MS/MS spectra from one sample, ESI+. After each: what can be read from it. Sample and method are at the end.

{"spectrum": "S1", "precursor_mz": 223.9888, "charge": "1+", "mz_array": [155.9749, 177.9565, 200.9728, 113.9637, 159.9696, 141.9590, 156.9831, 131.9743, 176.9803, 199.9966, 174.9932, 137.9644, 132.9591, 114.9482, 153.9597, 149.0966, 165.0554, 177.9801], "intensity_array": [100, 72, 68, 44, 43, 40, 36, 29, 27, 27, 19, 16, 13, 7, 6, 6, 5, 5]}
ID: Reads as inorganic or metal-containing ion. (p = 0.80). Retention 2.7 min.

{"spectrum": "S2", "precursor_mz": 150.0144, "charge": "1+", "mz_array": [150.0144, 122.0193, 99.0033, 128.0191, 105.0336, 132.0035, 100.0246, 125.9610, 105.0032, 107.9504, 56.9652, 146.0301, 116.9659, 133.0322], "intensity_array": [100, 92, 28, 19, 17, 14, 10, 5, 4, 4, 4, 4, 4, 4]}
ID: Mass differences fit H2O to 132.0035, CO to 122.0193. No confident formula. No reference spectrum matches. Retention 2.7 min.

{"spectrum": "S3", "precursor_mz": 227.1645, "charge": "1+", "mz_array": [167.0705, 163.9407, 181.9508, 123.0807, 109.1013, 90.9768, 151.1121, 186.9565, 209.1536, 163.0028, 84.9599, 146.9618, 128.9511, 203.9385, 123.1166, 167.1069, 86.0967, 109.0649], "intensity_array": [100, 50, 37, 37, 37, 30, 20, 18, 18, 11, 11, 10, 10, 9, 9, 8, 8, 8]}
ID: Mass differences fit H2O to 209.1536. Assigned ions: 209.1536 C13H21O2+, 151.1121 C10H15O+, 123.0807 C8H11O+, 109.1013 C8H13+. Tentative composition C13H23O3+. Much of the strong signal is not assigned to this ion. Retention 2.7 min.

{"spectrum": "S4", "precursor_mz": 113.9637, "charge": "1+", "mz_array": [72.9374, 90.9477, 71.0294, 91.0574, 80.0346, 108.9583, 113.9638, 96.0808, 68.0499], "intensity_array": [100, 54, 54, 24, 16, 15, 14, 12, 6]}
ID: Likely iron adduct ion: FeC2H4NO+. (p = 0.97). Retention 2.8 min.

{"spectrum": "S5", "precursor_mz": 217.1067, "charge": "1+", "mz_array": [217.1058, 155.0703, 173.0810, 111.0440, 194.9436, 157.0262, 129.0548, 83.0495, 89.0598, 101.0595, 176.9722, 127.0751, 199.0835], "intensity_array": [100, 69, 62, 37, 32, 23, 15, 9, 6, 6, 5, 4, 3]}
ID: Assigned ions: 173.0810 C8H13O4+, 155.0703 C8H11O3+, 129.0548 C6H9O3+, 111.0440 C6H7O2+. Tentatively Lactone G (AA-DEG), O=C1CCCCC(=O)OCCOCCO1 (C10H16O5, [M+H]+). (p = 0.60). Retention 2.8 min.
Candidates for C10H16O5 [M+H]+, with the chance of each: Lactone G (AA-DEG), O=C1CCCCC(=O)OCCOCCO1, p=0.60 | something else, p=0.40

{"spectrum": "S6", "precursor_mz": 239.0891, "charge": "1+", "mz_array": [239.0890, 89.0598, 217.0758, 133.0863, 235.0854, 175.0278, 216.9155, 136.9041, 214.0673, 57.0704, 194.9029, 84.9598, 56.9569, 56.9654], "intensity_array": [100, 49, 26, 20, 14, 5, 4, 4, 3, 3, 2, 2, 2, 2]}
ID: C10H16NaO5+; most likely C10H16O5 as [M+Na]+. No structure assigned. A better scan would help confirm this. (p = 0.70). Retention 2.8 min.

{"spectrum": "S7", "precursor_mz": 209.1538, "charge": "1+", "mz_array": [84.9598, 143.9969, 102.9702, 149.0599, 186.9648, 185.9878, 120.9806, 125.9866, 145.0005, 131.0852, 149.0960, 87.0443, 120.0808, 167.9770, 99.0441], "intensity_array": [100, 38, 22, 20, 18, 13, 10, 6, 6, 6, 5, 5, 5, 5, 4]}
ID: The ion is C13H21O2+. A better scan would help confirm this. Much of the strong signal is not assigned to this ion. Retention 2.8 min.

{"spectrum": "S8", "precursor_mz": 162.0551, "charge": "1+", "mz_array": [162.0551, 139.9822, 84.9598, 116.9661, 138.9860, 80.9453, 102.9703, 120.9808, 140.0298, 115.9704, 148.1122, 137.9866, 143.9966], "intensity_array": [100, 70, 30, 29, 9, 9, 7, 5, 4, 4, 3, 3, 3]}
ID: Likely magnesium adduct ion: MgC3H12N3OS+. (p = 0.56). Retention 2.8 min.

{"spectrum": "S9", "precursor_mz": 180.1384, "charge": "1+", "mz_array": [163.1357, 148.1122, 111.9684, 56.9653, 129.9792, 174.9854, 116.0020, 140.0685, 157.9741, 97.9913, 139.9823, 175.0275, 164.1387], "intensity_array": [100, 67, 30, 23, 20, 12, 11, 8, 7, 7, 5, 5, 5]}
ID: Mass differences fit CH4O to 148.1122. Tentative composition C11H18NO+. (p = 0.88). Retention 2.8 min.

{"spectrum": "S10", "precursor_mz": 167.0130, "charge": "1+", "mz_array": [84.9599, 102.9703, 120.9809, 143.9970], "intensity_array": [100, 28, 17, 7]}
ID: Reads as inorganic or metal-containing ion. (p = 0.80). Retention 2.8 min.

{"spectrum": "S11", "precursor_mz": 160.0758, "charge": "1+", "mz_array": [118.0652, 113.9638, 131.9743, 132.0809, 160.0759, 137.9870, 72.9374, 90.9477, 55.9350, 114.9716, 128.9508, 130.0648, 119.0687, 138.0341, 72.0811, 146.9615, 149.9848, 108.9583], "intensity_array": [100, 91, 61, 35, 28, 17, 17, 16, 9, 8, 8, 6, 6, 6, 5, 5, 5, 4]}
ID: Mass differences fit CO to 132.0809, C2H2O to 118.0652. Main product ions: 132.0809 C9H10N+, 130.0648 C9H8N+, 118.0652 C8H8N+. The ion is C10H10NO+. May be an in-source fragment. Much of the strong signal is not assigned to this ion. Retention 2.8 min.

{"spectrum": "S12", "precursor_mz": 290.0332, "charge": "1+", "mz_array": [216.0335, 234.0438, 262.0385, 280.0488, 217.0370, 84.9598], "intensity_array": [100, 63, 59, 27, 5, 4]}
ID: Likely calcium adduct ion: CaC12H12NO5+. (p = 0.55). Retention 2.8 min.

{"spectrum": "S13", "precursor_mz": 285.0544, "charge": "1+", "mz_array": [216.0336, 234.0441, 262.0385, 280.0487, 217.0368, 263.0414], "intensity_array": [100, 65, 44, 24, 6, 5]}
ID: Likely calcium adduct ion: CaC13H13N2O3+. (p = 0.75). Retention 2.8 min.

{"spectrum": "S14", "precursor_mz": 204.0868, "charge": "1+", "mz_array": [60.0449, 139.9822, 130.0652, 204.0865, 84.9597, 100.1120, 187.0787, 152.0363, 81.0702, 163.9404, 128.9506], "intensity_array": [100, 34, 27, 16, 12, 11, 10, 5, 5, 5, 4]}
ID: Tentative composition C8H14NO5+. A better scan would help confirm this. (p = 0.79). Retention 2.8 min.

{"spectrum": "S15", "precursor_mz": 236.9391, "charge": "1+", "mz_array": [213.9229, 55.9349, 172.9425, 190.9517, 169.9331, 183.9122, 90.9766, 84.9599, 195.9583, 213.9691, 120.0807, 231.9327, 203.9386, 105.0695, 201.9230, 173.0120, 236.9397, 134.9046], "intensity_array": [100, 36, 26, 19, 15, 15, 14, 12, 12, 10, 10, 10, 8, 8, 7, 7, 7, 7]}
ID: Reads as inorganic or metal-containing ion. (p = 0.80). Retention 2.8 min.

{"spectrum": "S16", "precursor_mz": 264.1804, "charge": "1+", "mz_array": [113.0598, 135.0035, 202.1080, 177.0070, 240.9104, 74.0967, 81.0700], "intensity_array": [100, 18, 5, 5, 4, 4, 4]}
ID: Main product ions: 202.1080 C9H16NO4+, 113.0598 C6H9O2+. C12H26NO5+; most likely C12H22O5 as [M+NH4]+. No structure assigned. (p = 0.86). Retention 2.9 min.
Candidates for C12H22O5 [M+NH4]+, with the chance of each: 2-[2-(2-ethoxyethoxy)ethoxy]ethyl 2-methylprop-2-enoate, C=C(C)C(=O)OCCOCCOCCOCC, p=0.27 | something else, p=0.73

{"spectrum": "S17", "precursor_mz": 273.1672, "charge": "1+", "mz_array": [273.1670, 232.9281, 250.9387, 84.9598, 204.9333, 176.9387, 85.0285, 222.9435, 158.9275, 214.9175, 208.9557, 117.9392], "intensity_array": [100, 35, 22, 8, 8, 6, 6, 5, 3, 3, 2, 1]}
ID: Reads as inorganic or metal-containing ion. (p = 0.80). Retention 2.9 min.

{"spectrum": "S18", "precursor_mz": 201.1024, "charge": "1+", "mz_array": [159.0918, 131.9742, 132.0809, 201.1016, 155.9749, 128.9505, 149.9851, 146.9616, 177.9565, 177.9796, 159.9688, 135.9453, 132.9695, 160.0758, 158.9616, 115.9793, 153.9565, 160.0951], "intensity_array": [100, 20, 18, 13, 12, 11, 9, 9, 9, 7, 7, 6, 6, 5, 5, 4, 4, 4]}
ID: Mass differences fit C2H2O to 159.0918. Fragments: 160.0758 C10H10NO+, 159.0918 C10H11N2+, 132.0809 C9H10N+. Tentative composition C12H13N2O+. (p = 0.76). Retention 2.9 min.
Candidates for C12H14N2O2 [M+H-H2O]+, with the chance of each: N-Acetylserotonin, CC(=O)NCCc1c[nH]c2ccc(O)cc12, p=0.30 | something else, p=0.70

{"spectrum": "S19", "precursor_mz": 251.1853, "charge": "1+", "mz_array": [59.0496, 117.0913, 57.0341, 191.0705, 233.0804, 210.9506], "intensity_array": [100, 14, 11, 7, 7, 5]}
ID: C12H27O5+; most likely C12H26O5 as [M+H]+. No structure assigned. Class: Organooxygen compounds. A better scan would help confirm this. (p = 0.92). Retention 2.9 min.
Candidates for C12H26O5 [M+H]+, with the chance of each: Tetrapropylene glycol, CC(O)COC(C)COC(C)COC(C)CO, p=0.47 | CC(O)COC(C)COCC(C)OCC(C)O, p=0.05 | 1-[2-[2-(2-hydroxypropoxy)propoxy]propoxy]propan-2-ol, CC(O)COCC(C)OCC(C)OCC(C)O, p=0.05 | CC(O)COCC(C)OC(C)COCC(C)O, p=0.04 | something else, p=0.39

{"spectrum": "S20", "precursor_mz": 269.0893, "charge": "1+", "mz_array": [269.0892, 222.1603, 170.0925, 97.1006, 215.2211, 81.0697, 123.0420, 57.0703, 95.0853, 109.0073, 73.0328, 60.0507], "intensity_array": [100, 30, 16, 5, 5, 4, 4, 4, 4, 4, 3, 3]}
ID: Tentative composition C13H14N2NaO3+. A better scan would help confirm this. Retention 2.9 min.

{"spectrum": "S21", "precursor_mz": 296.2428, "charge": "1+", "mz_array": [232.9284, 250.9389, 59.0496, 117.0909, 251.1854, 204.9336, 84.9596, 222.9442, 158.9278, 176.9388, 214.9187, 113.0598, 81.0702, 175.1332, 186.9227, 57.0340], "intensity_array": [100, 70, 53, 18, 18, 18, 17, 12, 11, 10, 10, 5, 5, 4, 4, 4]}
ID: Mass differences fit C2H7N to 251.1854. Peaks explained: 251.1854 C12H27O5+, 117.0909 C6H13O2+, 59.0496 C3H7O+. C14H34NO5+; most likely C14H30O5 as [M+NH4]+. No structure assigned. Much of the strong signal is not assigned to this ion. Retention 2.9 min.

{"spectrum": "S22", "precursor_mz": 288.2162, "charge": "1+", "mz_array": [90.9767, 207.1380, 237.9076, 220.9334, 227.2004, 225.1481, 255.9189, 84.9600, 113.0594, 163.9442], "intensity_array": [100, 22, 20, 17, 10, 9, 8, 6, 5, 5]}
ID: Reads as inorganic or metal-containing ion. (p = 0.80). Retention 3.0 min.

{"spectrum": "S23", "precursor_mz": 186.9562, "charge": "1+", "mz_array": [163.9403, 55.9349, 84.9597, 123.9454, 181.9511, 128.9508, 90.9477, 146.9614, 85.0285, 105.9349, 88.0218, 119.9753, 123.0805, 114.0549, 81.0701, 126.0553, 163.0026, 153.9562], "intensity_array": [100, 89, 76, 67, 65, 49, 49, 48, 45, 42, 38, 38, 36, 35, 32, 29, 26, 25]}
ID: Reads as inorganic or metal-containing ion. (p = 0.80). Retention 3.0 min.

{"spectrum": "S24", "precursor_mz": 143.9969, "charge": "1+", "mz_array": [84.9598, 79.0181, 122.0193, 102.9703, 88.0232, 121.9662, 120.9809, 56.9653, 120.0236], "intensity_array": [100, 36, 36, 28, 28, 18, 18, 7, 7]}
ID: Reads as inorganic or metal-containing ion. A better scan would help confirm this. (p = 0.78). Retention 3.0 min.

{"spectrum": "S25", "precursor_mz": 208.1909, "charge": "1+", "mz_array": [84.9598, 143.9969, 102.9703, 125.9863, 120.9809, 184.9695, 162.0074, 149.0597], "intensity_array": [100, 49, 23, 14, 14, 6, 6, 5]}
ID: Tentative composition C10H26NO3+. This spectrum alone may not be enough to confirm it. Much of the strong signal is not assigned to this ion. Retention 3.0 min.
